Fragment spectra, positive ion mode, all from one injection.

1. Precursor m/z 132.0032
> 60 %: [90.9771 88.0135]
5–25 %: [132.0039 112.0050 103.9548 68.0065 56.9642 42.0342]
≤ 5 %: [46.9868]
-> Likely inorganic or metal-containing ion. A better scan would help confirm this. Retention 6.1 min.

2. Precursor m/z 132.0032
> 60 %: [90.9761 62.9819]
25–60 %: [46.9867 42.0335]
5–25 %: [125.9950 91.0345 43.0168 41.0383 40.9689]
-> Likely inorganic or metal-containing ion. Retention 6.1 min.

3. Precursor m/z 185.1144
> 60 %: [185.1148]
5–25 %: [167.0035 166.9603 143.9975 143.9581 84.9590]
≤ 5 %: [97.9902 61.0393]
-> Likely inorganic or metal-containing ion. A better scan would help confirm this. Retention 6.1 min.

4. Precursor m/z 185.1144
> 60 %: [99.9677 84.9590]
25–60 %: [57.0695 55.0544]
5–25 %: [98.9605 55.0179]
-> Likely inorganic or metal-containing ion. Retention 6.1 min.

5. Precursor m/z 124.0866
> 60 %: [42.0333 [C2H4N+ (C4H6N2 lost)]]
5–25 %: [82.9387 55.9349 41.0392 [C3H5+ (C3H5N3 lost)]]
-> C6H10N3+; most likely C6H9N3 as [M+H]+. No structure assigned. Retention 6.1 min.
Candidates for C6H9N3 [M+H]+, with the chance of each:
- benzene-1,3,5-triamine, Nc1cc(N)cc(N)c1: 0.41
- benzene-1,2,4-triamine, Nc1ccc(N)c(N)c1: 0.06
- 3,3'-Iminobispropanenitrile, N#CCCNCCC#N: 0.05
- 2-amino-4,6-dimethylpyrimidine, Cc1cc(C)nc(N)n1: 0.04
- other: 0.44

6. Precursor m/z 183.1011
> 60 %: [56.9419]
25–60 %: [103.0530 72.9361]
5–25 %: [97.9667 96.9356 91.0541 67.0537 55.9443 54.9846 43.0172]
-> C10H15O3+; most likely C10H14O3 as [M+H]+. No structure assigned. Much of the strong signal is not assigned to this ion. Retention 6.1 min.

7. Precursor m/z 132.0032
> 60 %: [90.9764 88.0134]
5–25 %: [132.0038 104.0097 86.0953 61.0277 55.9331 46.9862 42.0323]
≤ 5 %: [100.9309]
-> Likely inorganic or metal-containing ion. A better scan would help confirm this. Retention 6.1 min.

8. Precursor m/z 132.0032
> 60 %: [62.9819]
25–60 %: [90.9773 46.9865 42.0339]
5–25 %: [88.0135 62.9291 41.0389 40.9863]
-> Likely inorganic or metal-containing ion. Retention 6.1 min.

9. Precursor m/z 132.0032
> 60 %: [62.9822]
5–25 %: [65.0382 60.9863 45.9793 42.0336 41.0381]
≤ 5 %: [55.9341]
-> Likely inorganic or metal-containing ion. Retention 6.1 min.

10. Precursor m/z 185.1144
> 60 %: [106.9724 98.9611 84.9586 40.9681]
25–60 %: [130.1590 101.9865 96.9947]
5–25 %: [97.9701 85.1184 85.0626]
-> Likely inorganic or metal-containing ion. A better scan would help confirm this. Retention 6.1 min.

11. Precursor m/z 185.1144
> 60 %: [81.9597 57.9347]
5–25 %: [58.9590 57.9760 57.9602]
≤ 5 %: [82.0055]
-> Likely inorganic or metal-containing ion. A better scan would help confirm this. Retention 6.1 min.

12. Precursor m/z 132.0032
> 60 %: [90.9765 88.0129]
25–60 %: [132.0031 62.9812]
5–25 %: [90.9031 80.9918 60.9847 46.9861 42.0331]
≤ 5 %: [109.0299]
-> Likely inorganic or metal-containing ion. A better scan would help confirm this. Retention 6.2 min.

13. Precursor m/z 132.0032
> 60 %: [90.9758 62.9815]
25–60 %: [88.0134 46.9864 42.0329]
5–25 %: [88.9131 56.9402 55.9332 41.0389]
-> Likely inorganic or metal-containing ion. Retention 6.2 min.

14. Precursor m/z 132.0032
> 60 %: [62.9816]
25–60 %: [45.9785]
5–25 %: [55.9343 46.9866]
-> Likely inorganic or metal-containing ion. Retention 6.2 min.

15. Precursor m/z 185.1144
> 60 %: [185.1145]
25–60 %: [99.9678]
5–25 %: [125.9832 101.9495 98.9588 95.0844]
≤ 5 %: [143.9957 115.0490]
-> Likely inorganic or metal-containing ion. A better scan would help confirm this. Retention 6.2 min.

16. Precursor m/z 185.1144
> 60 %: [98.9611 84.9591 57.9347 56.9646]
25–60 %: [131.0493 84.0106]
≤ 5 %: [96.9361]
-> Likely inorganic or metal-containing ion. A better scan would help confirm this. Retention 6.2 min.

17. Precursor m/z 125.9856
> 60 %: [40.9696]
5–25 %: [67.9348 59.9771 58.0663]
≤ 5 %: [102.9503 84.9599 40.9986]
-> Likely inorganic or metal-containing ion. Retention 6.2 min.

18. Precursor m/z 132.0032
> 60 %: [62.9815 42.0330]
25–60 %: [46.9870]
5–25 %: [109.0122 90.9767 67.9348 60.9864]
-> Likely inorganic or metal-containing ion. Retention 6.2 min.

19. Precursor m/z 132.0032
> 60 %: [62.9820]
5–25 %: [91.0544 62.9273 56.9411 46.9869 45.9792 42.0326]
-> Likely inorganic or metal-containing ion. Retention 6.2 min.

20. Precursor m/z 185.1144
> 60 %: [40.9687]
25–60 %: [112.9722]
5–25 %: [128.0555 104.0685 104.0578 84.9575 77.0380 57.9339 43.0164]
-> Likely inorganic or metal-containing ion. A better scan would help confirm this. Retention 6.2 min.

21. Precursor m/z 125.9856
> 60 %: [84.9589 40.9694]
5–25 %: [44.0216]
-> Likely inorganic or metal-containing ion. Retention 6.2 min.

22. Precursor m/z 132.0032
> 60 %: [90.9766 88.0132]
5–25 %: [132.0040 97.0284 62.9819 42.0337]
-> Likely inorganic or metal-containing ion. A better scan would help confirm this. Retention 6.2 min.

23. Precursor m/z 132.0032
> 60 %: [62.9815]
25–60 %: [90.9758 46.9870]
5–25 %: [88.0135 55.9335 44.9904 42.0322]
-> Likely inorganic or metal-containing ion. Retention 6.2 min.

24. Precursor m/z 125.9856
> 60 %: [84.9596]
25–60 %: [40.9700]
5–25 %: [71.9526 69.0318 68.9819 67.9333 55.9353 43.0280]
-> Likely inorganic or metal-containing ion. Retention 6.2 min.

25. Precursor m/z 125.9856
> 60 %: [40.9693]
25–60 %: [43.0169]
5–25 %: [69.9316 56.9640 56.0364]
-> Likely inorganic or metal-containing ion. A better scan would help confirm this. Retention 6.2 min.

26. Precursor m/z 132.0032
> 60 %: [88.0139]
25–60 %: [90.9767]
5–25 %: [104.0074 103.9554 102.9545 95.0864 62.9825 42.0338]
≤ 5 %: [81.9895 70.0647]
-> Likely inorganic or metal-containing ion. A better scan would help confirm this. Retention 6.2 min.

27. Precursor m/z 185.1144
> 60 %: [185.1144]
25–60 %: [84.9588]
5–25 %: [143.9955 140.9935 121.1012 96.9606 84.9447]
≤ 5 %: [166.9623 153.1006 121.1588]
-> Likely inorganic or metal-containing ion. A better scan would help confirm this. Retention 6.3 min.

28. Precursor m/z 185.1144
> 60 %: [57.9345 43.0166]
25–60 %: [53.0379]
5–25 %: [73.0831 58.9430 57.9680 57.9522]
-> Likely inorganic or metal-containing ion. A better scan would help confirm this. Retention 6.3 min.

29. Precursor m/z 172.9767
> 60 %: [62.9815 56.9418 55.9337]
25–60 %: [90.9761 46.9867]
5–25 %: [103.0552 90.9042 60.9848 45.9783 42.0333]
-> Likely inorganic or metal-containing ion. Retention 6.3 min.

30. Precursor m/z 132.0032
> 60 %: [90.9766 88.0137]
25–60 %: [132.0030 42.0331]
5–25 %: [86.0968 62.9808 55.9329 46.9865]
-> Likely inorganic or metal-containing ion. A better scan would help confirm this. Retention 6.3 min.

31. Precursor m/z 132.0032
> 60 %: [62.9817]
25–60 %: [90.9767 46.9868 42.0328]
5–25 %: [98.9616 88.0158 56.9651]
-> Likely inorganic or metal-containing ion. Retention 6.3 min.

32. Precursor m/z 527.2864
> 60 %: [527.2866 [precursor]]
25–60 %: [265.1553 [C14H21N2O3+]]
5–25 %: [362.2082 263.1387 [C14H19N2O3+] 235.1434 [C13H19N2O2+]]
≤ 5 %: [509.2715 364.2216 [C19H30N3O4+] 199.1456 136.0737 72.0806 [C4H10N+]]
-> Tentatively Bilaid C, CC(C)C(NC(=O)C(N)Cc1ccc(O)cc1)C(=O)NC(C(=O)NC(Cc1ccccc1)C(=O)O)C(C)C or a related isomer (C28H38N4O6, [M+H]+). Likely class: Carboxylic acids and derivatives. Retention 6.3 min.
Candidates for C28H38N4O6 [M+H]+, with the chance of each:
- Bilaid C, CC(C)C(NC(=O)C(N)Cc1ccc(O)cc1)C(=O)NC(C(=O)NC(Cc1ccccc1)C(=O)O)C(C)C: 0.55
- other: 0.45

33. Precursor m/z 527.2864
> 60 %: [263.1395 [C14H19N2O3+]]
25–60 %: [265.1555 [C14H21N2O3+] 235.1444 [C13H19N2O2+] 72.0808 [C4H10N+]]
5–25 %: [362.2092 199.1434 [C10H19N2O2+] 166.0860 [C9H12NO2+] 136.0758 [C8H10NO+]]
≤ 5 %: [527.2866 [precursor]]
-> Tentatively Bilaid C, CC(C)C(NC(=O)C(N)Cc1ccc(O)cc1)C(=O)NC(C(=O)NC(Cc1ccccc1)C(=O)O)C(C)C or a related isomer (C28H38N4O6, [M+H]+). Likely class: Carboxylic acids and derivatives. Retention 6.3 min.
Candidates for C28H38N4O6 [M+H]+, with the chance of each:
- Bilaid C, CC(C)C(NC(=O)C(N)Cc1ccc(O)cc1)C(=O)NC(C(=O)NC(Cc1ccccc1)C(=O)O)C(C)C: 0.57
- other: 0.43

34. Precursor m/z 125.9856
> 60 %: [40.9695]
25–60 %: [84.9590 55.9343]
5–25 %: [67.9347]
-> Likely inorganic or metal-containing ion. Retention 6.3 min.

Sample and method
Organism: Aspergillus section Flavi
Mass spectrometer: Agilent Quadrupole Time-of-Flight LC/MS
Study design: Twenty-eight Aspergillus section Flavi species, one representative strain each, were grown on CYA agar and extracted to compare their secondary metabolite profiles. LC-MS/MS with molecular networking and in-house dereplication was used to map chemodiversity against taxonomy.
This injection: time: 7 days; extract: isopropanol:ethyl acetate (1:3) with 1% formic acid; medium: Czapek yeast agar (CYA); material: agar culture plugs
Project: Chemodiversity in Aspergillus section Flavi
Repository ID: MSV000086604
